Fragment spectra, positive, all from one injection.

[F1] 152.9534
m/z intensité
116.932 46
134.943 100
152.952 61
Likely inorganic or metal-containing ion. Confidence 0.80. Eluted at 0.2 min.

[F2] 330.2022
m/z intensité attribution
70.068 29
72.083 8
84.046 27
84.084 21
86.098 100 C5H12N+
87.099 10
91.056 9
102.056 30 C4H8NO2+
110.073 17 C5H8N3+
116.071 96 C5H10NO2+
117.074 8
120.084 15
129.104 16 C6H13N2O+
130.087 18 C6H12NO2+
132.102 10 C6H14NO2+ loss of C9H14N2O3
136.076 12 C8H10NO+ loss of C7H18N2O4
142.084 7
142.123 10 C8H16NO+ loss of C7H12N2O4
152.074 11
152.108 14 C9H14NO+ loss of C6H14N2O4
155.084 13
156.077 17 C6H10N3O2+ loss of C9H18O3
158.096 10
159.095 10
169.134 9 C9H17N2O+ loss of C6H11NO4
173.092 24
186.123 8
187.145 26 C9H19N2O2+ loss of C6H9NO3
196.142 7
197.130 29 C10H17N2O2+ loss of C5H11NO3
199.179 8
200.112 10
210.110 8 C6H16N3O5+ loss of C9H12
215.136 9
217.120 72 C9H17N2O4+ loss of C6H11NO
227.104 10 C10H15N2O4+ loss of C5H13NO
Tentative composition C15H28N3O5+. Confidence 0.54. Eluted at 3.1 min.
Possible structures for C15H27N3O5 [M+H]+ (probability): Leu-Thr-Pro, CC(C)CC(N)C(=O)NC(C(=O)N1CCCC1C(=O)O)C(C)O, p=21% | Ile-Thr-Pro, CCC(C)C(N)C(=O)NC(C(=O)N1CCCC1C(=O)O)C(C)O, p=8% | Thr-Ile-Pro, CCC(C)C(NC(=O)C(N)C(C)O)C(=O)N1CCCC1C(=O)O, p=7% | Thr-Leu-Pro, CC(C)CC(NC(=O)C(N)C(C)O)C(=O)N1CCCC1C(=O)O, p=5% | none of these, p=59%

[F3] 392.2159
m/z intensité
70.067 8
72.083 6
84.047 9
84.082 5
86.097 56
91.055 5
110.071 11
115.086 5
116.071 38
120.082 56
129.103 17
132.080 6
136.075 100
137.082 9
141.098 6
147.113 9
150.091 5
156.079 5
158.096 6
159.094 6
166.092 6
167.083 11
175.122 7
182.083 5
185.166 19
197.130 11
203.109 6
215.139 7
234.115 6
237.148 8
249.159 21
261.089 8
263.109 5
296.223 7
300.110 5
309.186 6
By mass alone: 147.113 C6H15N2O2+, 120.082 C8H10N+, 116.071 C5H10NO2+, 110.071 C5H8N3+, 86.097 C5H12N+, 84.082 C5H10N+. Possible markers: 120.082 (phenylalanine immonium), 86.097 (leucine or isoleucine immonium). Eluted at 3.4 min.

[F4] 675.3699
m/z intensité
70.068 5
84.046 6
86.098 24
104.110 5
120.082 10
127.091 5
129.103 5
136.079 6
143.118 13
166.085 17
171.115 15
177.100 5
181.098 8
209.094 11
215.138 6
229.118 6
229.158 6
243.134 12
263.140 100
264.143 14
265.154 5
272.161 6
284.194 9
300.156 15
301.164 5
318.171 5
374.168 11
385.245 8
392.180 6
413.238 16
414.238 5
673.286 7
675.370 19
By mass alone: 120.082 C8H10N+, 84.046 C4H6NO+. Eluted at 4.3 min.

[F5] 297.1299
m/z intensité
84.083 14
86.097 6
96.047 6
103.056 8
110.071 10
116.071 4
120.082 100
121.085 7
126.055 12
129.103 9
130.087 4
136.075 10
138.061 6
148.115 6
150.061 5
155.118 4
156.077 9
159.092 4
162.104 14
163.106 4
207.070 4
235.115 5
By mass alone: 129.103 C6H13N2O+, 86.097 C5H12N+. Eluted at 3.4 min.

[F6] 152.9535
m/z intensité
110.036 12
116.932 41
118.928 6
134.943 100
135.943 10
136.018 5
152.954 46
Losses from the precursor: H2O to 134.943, 2 H2O to 116.932. Eluted at 1.6 min.

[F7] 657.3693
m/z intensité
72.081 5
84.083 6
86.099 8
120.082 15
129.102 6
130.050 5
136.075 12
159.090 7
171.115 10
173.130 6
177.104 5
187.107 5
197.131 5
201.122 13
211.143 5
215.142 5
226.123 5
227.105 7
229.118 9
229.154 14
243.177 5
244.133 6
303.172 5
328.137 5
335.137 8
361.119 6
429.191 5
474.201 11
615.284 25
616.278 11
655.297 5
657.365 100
By mass alone: 120.082 C8H10N+, 72.081 C4H10N+. Possible markers: 120.082 (phenylalanine immonium). Eluted at 4.0 min.

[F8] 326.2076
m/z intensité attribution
70.067 38
84.082 32
86.099 14
98.062 11
110.073 17
116.071 34 C5H10NO2+
119.051 8
120.082 69 C8H10N+
122.024 9 C6H4NO2+
129.104 18 C6H13N2O+ loss of C10H15NO3
130.089 22
132.049 6
132.082 6 C9H10N+ loss of C7H18N2O4
136.076 26 C8H10NO+ loss of C8H18N2O3
140.035 17 C6H6NO3+ loss of C10H22N2O
147.114 7 C6H15N2O2+ loss of C10H13NO2
150.054 6
154.051 13 C7H8NO3+ loss of C9H20N2O
159.080 7
166.061 20
174.060 6
175.122 10
177.104 11 C10H13N2O+ loss of C6H15NO3
180.073 6
183.113 7 C9H15N2O2+ loss of C7H13NO2
183.151 9 C10H19N2O+ loss of C6H9NO3
184.073 6 C7H10N3O3+ loss of C9H18O
186.125 6 C8H16N3O2+ loss of C8H12O2
207.116 10
211.120 6
211.146 6 C11H19N2O2+ loss of C5H9NO2
213.124 100 C10H17N2O3+ loss of C6H11NO
214.127 14
220.098 15
221.129 6 C12H17N2O2+ loss of C4H11NO2
244.166 6 C11H22N3O3+ loss of C5H6O
Ion C16H28N3O4+, likely [M+H]+ of C16H27N3O4; structure open. Confidence 0.82. Eluted at 3.1 min.
Possible structures (probability): Ile-Pro-Pro, CCC(C)C(N)C(=O)N1CCCC1C(=O)N1CCCC1C(=O)O as [M+H]+, p=34% | Leu-Pro-Pro, CC(C)CC(N)C(=O)N1CCCC1C(=O)N1CCCC1C(=O)O as [M+H]+, p=18% | CCC(C)C(N)C(=O)N1CCCC1C(=O)NC(C(=O)O)C(C)CO as [M+H-H2O]+ (in silico), p=3% | none of these, p=45%

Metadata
Species: Mus musculus
Instrument: maXis
Study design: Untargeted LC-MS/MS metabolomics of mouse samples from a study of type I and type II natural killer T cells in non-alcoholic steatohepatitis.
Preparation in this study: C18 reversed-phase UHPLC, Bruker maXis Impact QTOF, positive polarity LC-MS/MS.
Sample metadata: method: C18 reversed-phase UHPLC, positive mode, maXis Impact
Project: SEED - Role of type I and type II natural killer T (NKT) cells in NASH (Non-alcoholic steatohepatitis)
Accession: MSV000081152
